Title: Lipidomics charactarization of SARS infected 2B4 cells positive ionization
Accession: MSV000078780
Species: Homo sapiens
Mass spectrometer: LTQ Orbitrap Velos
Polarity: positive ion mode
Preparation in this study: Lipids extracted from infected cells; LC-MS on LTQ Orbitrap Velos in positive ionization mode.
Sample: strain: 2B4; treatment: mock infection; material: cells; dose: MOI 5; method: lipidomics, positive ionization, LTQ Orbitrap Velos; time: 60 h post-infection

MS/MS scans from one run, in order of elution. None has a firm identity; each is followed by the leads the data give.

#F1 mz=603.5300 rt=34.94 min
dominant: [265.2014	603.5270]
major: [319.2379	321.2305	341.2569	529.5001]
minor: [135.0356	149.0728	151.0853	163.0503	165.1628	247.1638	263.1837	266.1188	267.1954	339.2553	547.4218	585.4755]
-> Ion formula probably C39H71O4+. A better scan would help confirm this. Some main peaks are unassigned, so the spectrum may be mixed.

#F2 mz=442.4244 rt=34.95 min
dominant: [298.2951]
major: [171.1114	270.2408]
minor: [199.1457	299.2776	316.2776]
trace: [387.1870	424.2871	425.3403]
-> Ion formula probably C27H56NO3+. A better scan would help confirm this. Some main peaks are unassigned, so the spectrum may be mixed.

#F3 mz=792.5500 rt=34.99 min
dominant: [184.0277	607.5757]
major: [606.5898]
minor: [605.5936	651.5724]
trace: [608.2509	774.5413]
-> Ion formula probably C45H79NO8P+.
Fragment ions: 651.5724 C44H75O3+; 607.5757 C43H75O+; 606.5898 C43H76N+

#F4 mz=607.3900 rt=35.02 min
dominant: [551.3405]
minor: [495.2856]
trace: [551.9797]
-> Ion formula probably C38H56O4P+. A better scan would help confirm this.

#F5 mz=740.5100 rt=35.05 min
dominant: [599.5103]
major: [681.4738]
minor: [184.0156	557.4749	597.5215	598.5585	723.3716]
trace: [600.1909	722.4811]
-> Ion formula probably C41H73NO8P+. The selected precursor is its M+2 isotope peak.

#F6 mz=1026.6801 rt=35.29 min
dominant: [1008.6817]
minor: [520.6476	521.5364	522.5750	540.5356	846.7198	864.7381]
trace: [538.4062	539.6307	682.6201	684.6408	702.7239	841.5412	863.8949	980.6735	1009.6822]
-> Ion formula probably C52H98NO18+. The selected precursor is its M+2 isotope peak.

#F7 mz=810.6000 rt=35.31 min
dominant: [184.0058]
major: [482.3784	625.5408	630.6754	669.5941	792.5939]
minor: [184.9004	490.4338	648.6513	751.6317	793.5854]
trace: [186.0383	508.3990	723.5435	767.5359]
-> Tentatively the lipid PC 38:4 (C46H84NO8P, [M+H]+). A better scan would help confirm this.
Fragment ions: 792.5939 C46H83NO7P+; 490.4338 C28H61NO3P+

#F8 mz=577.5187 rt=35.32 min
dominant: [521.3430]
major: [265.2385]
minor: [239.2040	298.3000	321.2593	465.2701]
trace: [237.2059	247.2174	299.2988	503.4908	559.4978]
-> Ion formula probably C37H69O4+. A better scan would help confirm this. Some main peaks are unassigned, so the spectrum may be mixed.

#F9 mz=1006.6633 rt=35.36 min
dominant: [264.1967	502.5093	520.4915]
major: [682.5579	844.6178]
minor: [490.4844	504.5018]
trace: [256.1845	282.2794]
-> C52H96NO17+; most likely C52H97NO18 as [M+H-H2O]+. No structure assigned. A better scan would help confirm this.
Fragment ions: 844.6178 C46H86NO12+; 682.5579 C40H76NO7+; 264.1967 C16H26NO2+

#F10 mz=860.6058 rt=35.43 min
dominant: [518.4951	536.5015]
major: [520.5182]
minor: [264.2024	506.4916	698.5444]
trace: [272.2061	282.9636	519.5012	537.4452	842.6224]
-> Probably Hex2Cer 34:2;O2, C46H85NO13, as [M+H]+.
Fragment ions: 698.5444 C36H76NO11+; 536.5015 C34H66NO3+; 518.4951 C34H64NO2+; 506.4916 C33H64NO2+

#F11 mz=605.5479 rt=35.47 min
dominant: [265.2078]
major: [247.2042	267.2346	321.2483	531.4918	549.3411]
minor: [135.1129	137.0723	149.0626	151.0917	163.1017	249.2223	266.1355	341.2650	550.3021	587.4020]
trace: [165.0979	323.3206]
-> Ion formula probably C39H73O4+. A better scan would help confirm this. Some main peaks are unassigned, so the spectrum may be mixed.

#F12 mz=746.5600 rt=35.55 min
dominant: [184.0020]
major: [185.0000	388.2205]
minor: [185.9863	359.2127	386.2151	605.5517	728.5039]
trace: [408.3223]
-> Tentative formulas, best first: C41H81NO8P+, score 0.25. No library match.

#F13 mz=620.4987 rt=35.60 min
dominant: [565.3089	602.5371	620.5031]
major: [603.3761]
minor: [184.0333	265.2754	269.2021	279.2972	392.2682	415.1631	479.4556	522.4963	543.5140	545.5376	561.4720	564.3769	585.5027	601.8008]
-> Ion formula C34H71NO6P+; adduct and structure open. A better scan would help confirm this.

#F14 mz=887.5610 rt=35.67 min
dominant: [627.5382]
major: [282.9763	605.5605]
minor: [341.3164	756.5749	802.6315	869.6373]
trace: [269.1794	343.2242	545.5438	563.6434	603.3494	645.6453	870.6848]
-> Tentatively the lipid PI 38:4 (C47H83O13P, [M+H]+). A better scan would help confirm this.
Fragment ions: 627.5382 C41H71O4+; 341.3164 C25H41+

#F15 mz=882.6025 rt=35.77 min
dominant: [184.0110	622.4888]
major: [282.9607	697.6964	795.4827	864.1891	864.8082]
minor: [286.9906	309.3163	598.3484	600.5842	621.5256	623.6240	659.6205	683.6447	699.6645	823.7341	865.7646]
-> Ion formula probably C52H85NO8P+. A better scan would help confirm this.
Fragment ions: 683.6447 C50H83+; 598.3484 C31H53NO8P+; 309.3163 C21H41O+

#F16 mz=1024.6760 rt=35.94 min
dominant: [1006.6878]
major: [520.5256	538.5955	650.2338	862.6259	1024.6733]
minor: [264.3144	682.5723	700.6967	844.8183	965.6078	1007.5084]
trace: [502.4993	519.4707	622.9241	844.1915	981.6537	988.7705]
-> Ion formula probably C52H98NO18+. A better scan would help confirm this. Some main peaks are unassigned, so the spectrum may be mixed.

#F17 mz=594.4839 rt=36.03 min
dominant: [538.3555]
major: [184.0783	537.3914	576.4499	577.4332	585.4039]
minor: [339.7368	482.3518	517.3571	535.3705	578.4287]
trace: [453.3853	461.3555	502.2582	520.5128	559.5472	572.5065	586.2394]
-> Ion formula C32H69NO6P+; adduct and structure open. A better scan would help confirm this. Some main peaks are unassigned, so the spectrum may be mixed.

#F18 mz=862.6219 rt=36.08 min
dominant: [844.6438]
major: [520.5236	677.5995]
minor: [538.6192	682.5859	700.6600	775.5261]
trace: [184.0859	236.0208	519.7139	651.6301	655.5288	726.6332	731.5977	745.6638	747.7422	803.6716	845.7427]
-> Ion formula probably C46H88NO13+. A better scan would help confirm this. Some main peaks are unassigned, so the spectrum may be mixed.

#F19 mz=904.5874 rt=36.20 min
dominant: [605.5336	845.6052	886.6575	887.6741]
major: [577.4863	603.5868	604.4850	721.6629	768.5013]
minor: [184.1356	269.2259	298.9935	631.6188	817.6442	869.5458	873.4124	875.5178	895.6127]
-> Ion formula probably C47H87NO13P+.
Fragment ions: 869.5458 C47H82O12P+; 605.5336 C35H73O7+; 604.4850 C37H67NO3P+; 577.4863 C36H65O5+; 269.2259 C20H29+

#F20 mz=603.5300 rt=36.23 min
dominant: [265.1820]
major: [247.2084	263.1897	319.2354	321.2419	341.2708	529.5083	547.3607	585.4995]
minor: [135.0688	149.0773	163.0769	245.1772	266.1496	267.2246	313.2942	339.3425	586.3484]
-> C39H71O4+; most likely C39H72O5 as [M+H-H2O]+. No structure assigned. Class: Glycerolipids. A better scan would help confirm this.
Fragment ions: 341.2708 C20H37O4+; 321.2419 C20H33O3+; 265.1820 C16H25O3+; 245.1772 C13H25O4+; 163.0769 C10H11O2+

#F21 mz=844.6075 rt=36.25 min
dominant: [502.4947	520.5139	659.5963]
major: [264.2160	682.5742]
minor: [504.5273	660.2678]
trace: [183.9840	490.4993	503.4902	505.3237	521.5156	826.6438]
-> Tentatively the lipid Hex2Cer 34:1;O2 (C46H87NO13, [M+H-H2O]+). A better scan would help confirm this.
Fragment ions: 682.5742 C44H76NO4+; 659.5963 C43H79O4+; 520.5139 C34H66NO2+; 502.4947 C34H64NO+; 264.2160 C13H30NO4+

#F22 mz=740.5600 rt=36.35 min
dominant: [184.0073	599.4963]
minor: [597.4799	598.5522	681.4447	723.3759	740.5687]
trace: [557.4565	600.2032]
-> Tentatively the lipid PC O-34:4 (C42H78NO7P, [M+H]+). A better scan would help confirm this.

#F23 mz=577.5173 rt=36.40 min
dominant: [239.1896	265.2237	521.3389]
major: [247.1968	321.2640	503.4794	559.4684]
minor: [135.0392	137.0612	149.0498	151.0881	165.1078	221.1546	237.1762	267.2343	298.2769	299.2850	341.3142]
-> Ion formula probably C37H69O4+. A better scan would help confirm this. Some main peaks are unassigned, so the spectrum may be mixed.

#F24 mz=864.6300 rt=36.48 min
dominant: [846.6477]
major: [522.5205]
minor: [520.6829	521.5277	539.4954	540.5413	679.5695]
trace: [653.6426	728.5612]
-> Ion formula probably C46H88NO13+. The selected precursor is its M+2 isotope peak.

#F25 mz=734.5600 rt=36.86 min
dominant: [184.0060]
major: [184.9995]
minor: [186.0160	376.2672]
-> Tentative formulas, best first: C40H81NO8P+, score 0.19; C40H82NO6P2+, score 0.14. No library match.
